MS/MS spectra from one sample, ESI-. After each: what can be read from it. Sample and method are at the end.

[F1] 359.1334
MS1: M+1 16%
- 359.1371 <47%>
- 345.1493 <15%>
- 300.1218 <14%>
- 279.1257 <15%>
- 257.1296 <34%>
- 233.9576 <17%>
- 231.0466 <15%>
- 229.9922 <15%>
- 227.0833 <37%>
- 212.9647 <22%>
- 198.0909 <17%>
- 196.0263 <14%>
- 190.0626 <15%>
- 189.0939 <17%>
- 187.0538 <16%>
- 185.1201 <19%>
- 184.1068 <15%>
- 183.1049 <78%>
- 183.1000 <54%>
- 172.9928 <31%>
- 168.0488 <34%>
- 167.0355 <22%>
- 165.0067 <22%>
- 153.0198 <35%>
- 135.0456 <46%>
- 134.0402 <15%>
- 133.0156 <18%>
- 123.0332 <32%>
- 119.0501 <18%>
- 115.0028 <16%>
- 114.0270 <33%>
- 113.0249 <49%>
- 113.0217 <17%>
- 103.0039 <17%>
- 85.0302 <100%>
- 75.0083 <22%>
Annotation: Ion formula probably C16H23O9-. Eluted at 2.3 min. CE 15.

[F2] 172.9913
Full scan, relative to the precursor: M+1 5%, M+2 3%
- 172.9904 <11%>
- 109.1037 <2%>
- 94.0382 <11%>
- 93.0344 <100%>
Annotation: Ion C6H5O4S-, likely [M-H]- of C6H6O4S; structure open. This scan alone may not settle the call. (p = 0.89). Eluted at 2.3 min. CE 15.
Fragment ions: 172.9904: C6H5O4S- precursor; 93.0344: C6H5O- (loss of SO3)
Chance of each structure for C6H6O4S [M-H]-: O-phenolsulfonic acid, O=S(=O)(O)c1ccccc1O, p=0.30; Phenylsulfate, O=S(=O)(O)Oc1ccccc1, p=0.13; (3-hydroxyphenyl) hydrogen sulfite, O=S(O)Oc1cccc(O)c1, p=0.05; something else, p=0.52

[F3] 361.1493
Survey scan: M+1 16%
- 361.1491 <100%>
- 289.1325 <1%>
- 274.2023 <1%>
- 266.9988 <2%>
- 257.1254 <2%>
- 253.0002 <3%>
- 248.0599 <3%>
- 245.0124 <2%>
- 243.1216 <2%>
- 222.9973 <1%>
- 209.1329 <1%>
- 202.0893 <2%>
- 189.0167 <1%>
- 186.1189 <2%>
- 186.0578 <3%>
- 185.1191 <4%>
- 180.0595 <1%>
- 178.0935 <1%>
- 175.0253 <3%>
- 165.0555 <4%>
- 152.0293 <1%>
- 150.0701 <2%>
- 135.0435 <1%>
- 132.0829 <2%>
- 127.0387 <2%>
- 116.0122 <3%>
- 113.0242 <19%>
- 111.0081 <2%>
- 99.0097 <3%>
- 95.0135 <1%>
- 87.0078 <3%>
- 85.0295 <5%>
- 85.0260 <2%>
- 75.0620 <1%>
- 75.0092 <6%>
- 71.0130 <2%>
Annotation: Ion formula probably C16H25O9-. (p = 0.79). Eluted at 2.3 min. CE 15.
Fragment ions: 361.1491: C16H25O9- precursor; 257.1254: C9H21O8- (loss of C7H4O); 185.1191: C10H17O3- (loss of C6H8O6); 175.0253: C6H7O6- (loss of C10H18O3); 165.0555: C9H9O3- (loss of C7H16O6); 113.0242: C5H5O3-; 111.0081: C5H3O3-; 99.0097: C4H3O3-; 95.0135: C5H3O2-; 87.0078: C3H3O3-; 85.0295: C4H5O2-; 75.0092: C2H3O3-; 71.0130: C3H3O2-

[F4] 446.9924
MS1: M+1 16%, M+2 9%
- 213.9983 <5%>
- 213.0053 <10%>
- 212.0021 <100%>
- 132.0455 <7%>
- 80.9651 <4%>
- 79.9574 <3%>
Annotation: Candidate ion formulas, none certain: C13H11N4O10S2- 0.10. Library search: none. Eluted at 2.4 min. CE 15.

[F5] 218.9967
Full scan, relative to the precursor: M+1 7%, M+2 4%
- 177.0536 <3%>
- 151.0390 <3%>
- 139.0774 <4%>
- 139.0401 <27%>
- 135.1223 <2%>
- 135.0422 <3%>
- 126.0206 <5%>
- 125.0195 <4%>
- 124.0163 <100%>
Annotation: Ion C7H7O6S-, likely [M-H]- of C7H8O6S; structure open. Class: Organic sulfuric acids and derivatives. This scan alone may not settle the call. (p = 0.93). Eluted at 2.4 min. CE 15.
Fragment ions: 139.0401: C7H7O3- (loss of SO3)

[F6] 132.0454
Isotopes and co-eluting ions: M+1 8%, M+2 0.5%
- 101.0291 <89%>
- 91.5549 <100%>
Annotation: Composition C8H6NO-; not identified further. This ion alone may not settle the call. Much of the strong signal is not assigned to this ion. Eluted at 2.4 min. CE 15.

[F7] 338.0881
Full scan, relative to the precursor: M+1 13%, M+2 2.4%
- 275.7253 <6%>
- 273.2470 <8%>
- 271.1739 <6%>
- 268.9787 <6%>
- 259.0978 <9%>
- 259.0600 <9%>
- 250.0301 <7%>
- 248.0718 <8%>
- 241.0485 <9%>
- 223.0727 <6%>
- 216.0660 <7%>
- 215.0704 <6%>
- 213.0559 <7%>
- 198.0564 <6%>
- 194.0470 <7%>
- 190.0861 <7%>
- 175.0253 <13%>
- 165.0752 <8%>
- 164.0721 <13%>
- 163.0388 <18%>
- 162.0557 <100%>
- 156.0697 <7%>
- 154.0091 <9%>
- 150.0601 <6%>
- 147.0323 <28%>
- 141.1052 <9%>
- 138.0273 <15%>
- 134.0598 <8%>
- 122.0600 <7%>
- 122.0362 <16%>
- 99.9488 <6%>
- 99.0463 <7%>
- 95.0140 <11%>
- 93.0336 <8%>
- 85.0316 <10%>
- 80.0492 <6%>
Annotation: Ion formula probably C15H16NO8-. (p = 0.57). Eluted at 2.5 min. CE 15.
Fragment ions: 259.0600: C14H11O5- (loss of CH5NO3); 216.0660: C12H10NO3- (loss of C3H6O5); 215.0704: C13H11O3- (loss of C2H5NO5); 213.0559: C13H9O3- (loss of C2H7NO5); 198.0564: C12H8NO2- (loss of C3H8O6); 194.0470: C9H8NO4- (loss of C6H8O4); 190.0861: C11H12NO2- (loss of C4H4O6); 175.0253: C6H7O6- (loss of C9H9NO2); 164.0721: C9H10NO2- (loss of C6H6O6); 163.0388: C9H7O3- (loss of C6H9NO5); 162.0557: C9H8NO2- (loss of C6H8O6); 122.0600: C7H8NO-; 99.0463: C5H7O2-; 95.0140: C5H3O2-; 93.0336: C6H5O-; 80.0492: C5H6N-

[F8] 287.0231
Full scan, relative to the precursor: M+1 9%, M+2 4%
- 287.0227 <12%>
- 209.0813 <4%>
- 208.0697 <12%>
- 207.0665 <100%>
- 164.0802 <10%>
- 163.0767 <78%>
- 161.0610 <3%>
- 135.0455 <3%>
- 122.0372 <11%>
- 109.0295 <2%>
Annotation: Ion C11H11O7S-, likely [M-H]- of C11H12O7S; structure open. (p = 0.84). Eluted at 2.5 min. CE 15.
Fragment ions: 287.0227: C11H11O7S- precursor; 207.0665: C11H11O4- (loss of SO3); 163.0767: C10H11O2- (loss of CO5S)
Chance of each structure for C11H12O7S [M-H]-: O=C1CCC(Cc2ccc(O)c(OS(=O)(=O)O)c2)O1, p=0.06; O=C1CCC(Cc2ccc(OS(=O)(=O)O)c(O)c2)O1, p=0.05; something else, p=0.89

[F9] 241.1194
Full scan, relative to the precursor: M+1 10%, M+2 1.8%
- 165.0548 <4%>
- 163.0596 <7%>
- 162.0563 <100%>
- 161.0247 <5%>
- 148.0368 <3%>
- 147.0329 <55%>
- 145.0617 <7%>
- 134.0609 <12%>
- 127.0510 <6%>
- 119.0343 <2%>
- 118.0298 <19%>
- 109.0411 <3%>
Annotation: Ion C11H17N2O4-, likely [M-H]- of C11H18N2O4; structure open. Class: Carboxylic acids and derivatives. This scan alone may not settle the call. (p = 0.93). Eluted at 2.5 min. CE 15.
Fragment ions: 165.0548: C9H9O3- (loss of C2H8N2O); 162.0563: C9H8NO2- (loss of C2H9NO2); 145.0617: C5H9N2O3- (loss of C6H8O); 134.0609: C8H8NO- (loss of C3H9NO3); 127.0510: C5H7N2O2- (loss of C6H10O2); 118.0298: C7H4NO- (loss of C4H13NO3)
Chance of each structure for C11H18N2O4 [M-H]-: CCC=CCC(=O)NC(CCC(N)=O)C(=O)O (in silico), p=0.11; something else, p=0.89

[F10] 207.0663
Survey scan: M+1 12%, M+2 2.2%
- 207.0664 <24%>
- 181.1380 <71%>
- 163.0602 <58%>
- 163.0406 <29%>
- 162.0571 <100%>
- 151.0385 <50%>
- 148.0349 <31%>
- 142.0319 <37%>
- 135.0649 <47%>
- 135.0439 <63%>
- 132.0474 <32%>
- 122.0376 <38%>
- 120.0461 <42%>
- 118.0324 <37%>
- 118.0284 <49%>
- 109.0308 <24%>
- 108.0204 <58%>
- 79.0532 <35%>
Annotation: Ion formula probably C11H11O4-. Possibly formed in the source. Much of the strong signal is not assigned to this ion. Eluted at 2.5 min. CE 15.

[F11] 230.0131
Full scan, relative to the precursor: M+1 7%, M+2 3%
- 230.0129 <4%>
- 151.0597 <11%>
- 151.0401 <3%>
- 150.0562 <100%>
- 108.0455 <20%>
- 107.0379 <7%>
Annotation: [M-H]- of C8H9NO5S; best candidate, uncertain: Paracetamol sulfate, CC(=O)Nc1ccc(OS(=O)(=O)O)cc1. (p = 0.62). Eluted at 2.5 min. CE 15.
Fragment ions: 230.0129: C8H8NO5S- precursor; 150.0562: C8H8NO2- (loss of SO3); 108.0455: C6H6NO- (loss of C2H2O4S)
Chance of each structure for C8H9NO5S [M-H]-: Paracetamol sulfate, CC(=O)Nc1ccc(OS(=O)(=O)O)cc1, p=0.62; something else, p=0.38

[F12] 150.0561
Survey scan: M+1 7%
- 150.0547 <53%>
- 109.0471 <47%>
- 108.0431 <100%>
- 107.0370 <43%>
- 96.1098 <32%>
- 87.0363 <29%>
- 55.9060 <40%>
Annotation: Ion C8H8NO2-, likely [M-H]- of C8H9NO2; structure open. Much of the strong signal is not assigned to this ion. Eluted at 2.6 min. CE 15.

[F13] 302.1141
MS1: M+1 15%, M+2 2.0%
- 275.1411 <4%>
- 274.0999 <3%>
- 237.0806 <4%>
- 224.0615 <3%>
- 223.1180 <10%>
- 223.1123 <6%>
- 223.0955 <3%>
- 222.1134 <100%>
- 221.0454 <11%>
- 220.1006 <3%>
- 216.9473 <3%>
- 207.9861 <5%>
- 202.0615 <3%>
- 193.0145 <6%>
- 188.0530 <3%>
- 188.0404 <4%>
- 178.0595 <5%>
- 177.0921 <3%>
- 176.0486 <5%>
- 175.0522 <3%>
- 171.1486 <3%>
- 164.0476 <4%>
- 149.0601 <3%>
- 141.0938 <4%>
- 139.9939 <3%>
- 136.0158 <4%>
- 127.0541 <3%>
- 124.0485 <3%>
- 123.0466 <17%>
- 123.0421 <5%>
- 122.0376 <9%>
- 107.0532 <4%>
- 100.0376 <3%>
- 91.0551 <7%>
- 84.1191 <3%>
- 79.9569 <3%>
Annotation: Composition C15H16N3O4-; not identified further. This scan alone may not settle the call. Eluted at 2.6 min. CE 15.

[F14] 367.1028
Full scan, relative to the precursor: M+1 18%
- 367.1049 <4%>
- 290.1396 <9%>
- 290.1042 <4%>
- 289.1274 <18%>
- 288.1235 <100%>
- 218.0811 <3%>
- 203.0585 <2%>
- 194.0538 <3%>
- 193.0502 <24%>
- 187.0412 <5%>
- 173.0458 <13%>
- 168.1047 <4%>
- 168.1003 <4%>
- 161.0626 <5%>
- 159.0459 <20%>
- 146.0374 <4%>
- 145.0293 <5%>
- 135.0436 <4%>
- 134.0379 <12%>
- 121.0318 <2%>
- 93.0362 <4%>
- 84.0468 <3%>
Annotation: Composition C17H19O9-; not identified further. This scan alone may not settle the call. Much of the strong signal is not assigned to this ion. Eluted at 2.6 min. CE 15.

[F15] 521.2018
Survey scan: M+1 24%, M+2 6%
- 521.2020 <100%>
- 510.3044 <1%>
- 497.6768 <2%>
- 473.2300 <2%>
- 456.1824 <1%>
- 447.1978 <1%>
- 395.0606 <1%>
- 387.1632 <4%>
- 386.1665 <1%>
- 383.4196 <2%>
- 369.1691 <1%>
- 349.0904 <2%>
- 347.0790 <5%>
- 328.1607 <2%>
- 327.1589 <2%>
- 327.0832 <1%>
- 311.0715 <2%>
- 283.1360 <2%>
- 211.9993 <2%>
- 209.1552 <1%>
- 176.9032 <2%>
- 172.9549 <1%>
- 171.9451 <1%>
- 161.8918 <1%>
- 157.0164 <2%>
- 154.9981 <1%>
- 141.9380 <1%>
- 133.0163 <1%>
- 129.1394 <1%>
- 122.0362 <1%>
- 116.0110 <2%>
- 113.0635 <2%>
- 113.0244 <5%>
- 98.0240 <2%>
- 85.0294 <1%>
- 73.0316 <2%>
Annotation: Ion formula probably C26H33O11-. This scan alone may not settle the call. Eluted at 2.6 min. CE 15.

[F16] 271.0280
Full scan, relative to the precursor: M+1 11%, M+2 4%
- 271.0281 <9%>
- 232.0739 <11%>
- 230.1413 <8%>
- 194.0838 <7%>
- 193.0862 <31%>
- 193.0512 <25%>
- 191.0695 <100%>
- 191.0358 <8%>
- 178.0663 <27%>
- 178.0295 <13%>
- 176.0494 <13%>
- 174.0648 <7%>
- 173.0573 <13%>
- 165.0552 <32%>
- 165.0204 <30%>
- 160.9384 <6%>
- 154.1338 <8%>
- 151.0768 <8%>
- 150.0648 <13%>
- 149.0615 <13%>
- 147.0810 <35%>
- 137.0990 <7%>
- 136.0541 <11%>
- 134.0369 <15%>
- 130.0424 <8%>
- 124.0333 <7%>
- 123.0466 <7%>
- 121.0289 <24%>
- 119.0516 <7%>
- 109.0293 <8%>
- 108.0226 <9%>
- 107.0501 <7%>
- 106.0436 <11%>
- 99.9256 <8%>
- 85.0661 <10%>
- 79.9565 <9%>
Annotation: Ion formula probably C11H11O6S-. Eluted at 2.6 min. CE 15.

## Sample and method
Acquired on: Waters SYNAPT G2-S
